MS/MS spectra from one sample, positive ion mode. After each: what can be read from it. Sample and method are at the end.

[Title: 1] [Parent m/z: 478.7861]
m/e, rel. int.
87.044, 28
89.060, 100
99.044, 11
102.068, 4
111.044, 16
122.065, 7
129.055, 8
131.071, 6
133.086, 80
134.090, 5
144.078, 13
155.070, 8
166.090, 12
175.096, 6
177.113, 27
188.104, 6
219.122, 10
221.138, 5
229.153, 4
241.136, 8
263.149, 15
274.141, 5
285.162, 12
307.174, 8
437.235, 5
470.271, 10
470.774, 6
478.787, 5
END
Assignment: Fragments with one fitting formula: 89.060 C4H9O2+, 87.044 C4H7O2+. Often a marker: 89.060 (polyethylene glycol unit); isomers are possible. Retention 10.2 min.

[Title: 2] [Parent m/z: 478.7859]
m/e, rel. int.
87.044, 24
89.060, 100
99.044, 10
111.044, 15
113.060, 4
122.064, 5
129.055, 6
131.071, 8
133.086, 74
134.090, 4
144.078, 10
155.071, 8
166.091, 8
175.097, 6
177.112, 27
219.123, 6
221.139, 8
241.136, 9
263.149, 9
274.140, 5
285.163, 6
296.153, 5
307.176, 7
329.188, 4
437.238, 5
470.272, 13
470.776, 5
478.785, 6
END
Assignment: Fragments with one fitting formula: 89.060 C4H9O2+, 87.044 C4H7O2+. Often a marker: 89.060 (polyethylene glycol unit); isomers are possible. Retention 10.2 min.

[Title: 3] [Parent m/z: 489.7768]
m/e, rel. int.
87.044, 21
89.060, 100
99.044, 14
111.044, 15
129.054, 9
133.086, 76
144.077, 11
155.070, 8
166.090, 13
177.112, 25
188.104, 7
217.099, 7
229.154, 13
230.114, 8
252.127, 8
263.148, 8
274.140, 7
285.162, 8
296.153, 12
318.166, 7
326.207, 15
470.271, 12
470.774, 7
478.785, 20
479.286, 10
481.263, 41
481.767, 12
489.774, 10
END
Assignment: Fragments with one fitting formula: 89.060 C4H9O2+, 87.044 C4H7O2+. Often a marker: 89.060 (polyethylene glycol unit); isomers are possible. Retention 10.2 min.

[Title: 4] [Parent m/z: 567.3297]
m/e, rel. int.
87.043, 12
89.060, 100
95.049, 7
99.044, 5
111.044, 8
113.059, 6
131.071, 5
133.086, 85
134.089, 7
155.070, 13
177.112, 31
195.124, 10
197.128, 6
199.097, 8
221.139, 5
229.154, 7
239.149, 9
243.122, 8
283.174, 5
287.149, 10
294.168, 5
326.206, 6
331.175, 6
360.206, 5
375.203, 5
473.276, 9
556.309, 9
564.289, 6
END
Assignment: Fragments with one fitting formula: 89.060 C4H9O2+, 87.043 C4H7O2+. Often a marker: 89.060 (polyethylene glycol unit); isomers are possible. Retention 10.3 min.

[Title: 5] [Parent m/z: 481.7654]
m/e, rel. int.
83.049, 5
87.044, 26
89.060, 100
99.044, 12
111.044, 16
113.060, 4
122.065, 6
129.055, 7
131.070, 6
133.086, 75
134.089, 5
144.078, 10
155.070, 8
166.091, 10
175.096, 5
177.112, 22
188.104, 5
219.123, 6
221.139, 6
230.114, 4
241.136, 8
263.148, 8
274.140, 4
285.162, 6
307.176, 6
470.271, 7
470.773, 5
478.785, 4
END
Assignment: Fragments with one fitting formula: 89.060 C4H9O2+, 87.044 C4H7O2+. Often a marker: 89.060 (polyethylene glycol unit); isomers are possible. Retention 10.3 min.

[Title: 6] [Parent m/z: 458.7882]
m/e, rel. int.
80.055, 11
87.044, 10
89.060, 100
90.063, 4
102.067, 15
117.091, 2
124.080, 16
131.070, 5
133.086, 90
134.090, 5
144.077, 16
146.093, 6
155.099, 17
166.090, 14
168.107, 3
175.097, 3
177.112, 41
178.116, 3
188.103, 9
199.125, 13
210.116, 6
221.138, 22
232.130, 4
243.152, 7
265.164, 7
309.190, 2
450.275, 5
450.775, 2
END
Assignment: Fragments with one fitting formula: 89.060 C4H9O2+, 87.044 C4H7O2+. Often a marker: 89.060 (polyethylene glycol unit); isomers are possible. Retention 10.3 min.

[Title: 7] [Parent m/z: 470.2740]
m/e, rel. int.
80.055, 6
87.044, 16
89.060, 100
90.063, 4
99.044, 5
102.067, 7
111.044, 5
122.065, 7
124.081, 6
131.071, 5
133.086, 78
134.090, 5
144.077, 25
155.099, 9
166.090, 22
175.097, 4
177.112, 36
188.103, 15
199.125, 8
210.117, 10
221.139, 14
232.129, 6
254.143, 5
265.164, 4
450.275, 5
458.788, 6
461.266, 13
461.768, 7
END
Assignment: Fragments with one fitting formula: 89.060 C4H9O2+, 87.044 C4H7O2+. Often a marker: 89.060 (polyethylene glycol unit); isomers are possible. Retention 10.3 min.

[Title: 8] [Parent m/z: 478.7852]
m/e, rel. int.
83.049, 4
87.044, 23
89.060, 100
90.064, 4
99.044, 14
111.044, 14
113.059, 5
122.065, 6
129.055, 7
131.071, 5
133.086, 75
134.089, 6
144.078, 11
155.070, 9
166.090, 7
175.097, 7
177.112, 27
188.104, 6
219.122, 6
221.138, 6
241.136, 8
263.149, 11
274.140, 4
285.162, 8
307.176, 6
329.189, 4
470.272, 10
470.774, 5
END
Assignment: Fragments with one fitting formula: 89.060 C4H9O2+, 87.044 C4H7O2+. Often a marker: 89.060 (polyethylene glycol unit); isomers are possible. Retention 10.3 min.

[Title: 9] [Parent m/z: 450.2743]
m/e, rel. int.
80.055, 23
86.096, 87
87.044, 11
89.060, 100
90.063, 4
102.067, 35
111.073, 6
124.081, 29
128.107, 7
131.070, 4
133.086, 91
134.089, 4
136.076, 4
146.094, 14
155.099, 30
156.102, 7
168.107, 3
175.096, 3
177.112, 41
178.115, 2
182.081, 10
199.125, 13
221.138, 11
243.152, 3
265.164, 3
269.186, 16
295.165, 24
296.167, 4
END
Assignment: Fragments with one fitting formula: 89.060 C4H9O2+, 87.044 C4H7O2+, 86.096 C5H12N+. Often a marker: 89.060 (polyethylene glycol unit), 86.096 (leucine or isoleucine immonium); isomers are possible. Retention 10.4 min.

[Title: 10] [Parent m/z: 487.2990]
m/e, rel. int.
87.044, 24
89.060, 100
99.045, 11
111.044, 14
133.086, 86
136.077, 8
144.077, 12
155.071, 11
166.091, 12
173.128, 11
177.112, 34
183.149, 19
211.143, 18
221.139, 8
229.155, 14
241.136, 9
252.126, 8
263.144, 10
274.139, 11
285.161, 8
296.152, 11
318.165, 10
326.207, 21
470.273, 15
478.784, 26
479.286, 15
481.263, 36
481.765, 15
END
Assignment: Precursor loses NH3 to 470.273. Fragments with one fitting formula: 89.060 C4H9O2+, 87.044 C4H7O2+. Often a marker: 89.060 (polyethylene glycol unit); isomers are possible. Retention 10.4 min.

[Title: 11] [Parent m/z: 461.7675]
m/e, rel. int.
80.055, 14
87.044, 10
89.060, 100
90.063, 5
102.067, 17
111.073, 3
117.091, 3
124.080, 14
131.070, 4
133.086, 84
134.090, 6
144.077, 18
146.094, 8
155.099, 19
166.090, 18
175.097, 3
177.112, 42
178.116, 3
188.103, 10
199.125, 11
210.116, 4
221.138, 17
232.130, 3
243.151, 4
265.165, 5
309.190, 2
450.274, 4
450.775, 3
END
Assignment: Fragments with one fitting formula: 89.060 C4H9O2+, 87.044 C4H7O2+. Often a marker: 89.060 (polyethylene glycol unit); isomers are possible. Retention 10.4 min.

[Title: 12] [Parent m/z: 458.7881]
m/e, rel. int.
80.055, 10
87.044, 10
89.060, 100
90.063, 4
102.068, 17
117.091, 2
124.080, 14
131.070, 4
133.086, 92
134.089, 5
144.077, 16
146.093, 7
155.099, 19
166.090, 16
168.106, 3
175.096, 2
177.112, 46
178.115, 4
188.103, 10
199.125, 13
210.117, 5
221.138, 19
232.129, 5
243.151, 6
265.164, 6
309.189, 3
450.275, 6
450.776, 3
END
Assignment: Fragments with one fitting formula: 89.060 C4H9O2+, 87.044 C4H7O2+. Often a marker: 89.060 (polyethylene glycol unit); isomers are possible. Retention 10.4 min.

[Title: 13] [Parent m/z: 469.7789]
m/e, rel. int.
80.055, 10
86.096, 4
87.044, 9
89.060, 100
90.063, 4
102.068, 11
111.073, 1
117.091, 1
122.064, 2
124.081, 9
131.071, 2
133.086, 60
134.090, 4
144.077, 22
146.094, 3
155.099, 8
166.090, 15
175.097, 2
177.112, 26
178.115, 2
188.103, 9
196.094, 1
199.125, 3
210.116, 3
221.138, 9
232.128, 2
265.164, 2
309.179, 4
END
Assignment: Fragments with one fitting formula: 89.060 C4H9O2+, 87.044 C4H7O2+. Often a marker: 89.060 (polyethylene glycol unit); isomers are possible. Retention 10.4 min.

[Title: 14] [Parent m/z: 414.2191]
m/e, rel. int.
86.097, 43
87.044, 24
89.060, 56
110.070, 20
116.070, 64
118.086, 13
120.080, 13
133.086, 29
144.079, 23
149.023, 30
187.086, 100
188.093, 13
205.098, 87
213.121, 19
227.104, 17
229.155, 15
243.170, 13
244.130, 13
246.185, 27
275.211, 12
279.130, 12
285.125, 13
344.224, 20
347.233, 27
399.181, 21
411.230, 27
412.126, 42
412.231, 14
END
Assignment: Fragments with one fitting formula: 118.086 C5H12NO2+, 116.070 C5H10NO2+, 89.060 C4H9O2+, 87.044 C4H7O2+, 86.097 C5H12N+. Often a marker: 89.060 (polyethylene glycol unit), 86.097 (leucine or isoleucine immonium); isomers are possible. Retention 10.5 min.

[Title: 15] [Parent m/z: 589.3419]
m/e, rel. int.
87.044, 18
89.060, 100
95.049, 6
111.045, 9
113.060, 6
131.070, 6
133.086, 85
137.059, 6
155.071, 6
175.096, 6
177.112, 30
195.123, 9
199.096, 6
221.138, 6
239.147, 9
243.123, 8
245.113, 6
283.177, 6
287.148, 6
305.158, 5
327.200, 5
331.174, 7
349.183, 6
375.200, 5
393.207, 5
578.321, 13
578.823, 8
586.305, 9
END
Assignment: Fragments with one fitting formula: 89.060 C4H9O2+, 87.044 C4H7O2+. Often a marker: 89.060 (polyethylene glycol unit); isomers are possible. Retention 10.5 min.

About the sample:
Source: Xenorhabdus eapokensis
Acquired on: impact
Method: UPLC-ESI-qTOF Impact II, positive mode
Material: bacterial culture extract
Extract: n-butanol extract of XAD-16 resin
Dataset: Xenorhabdus eapokensis
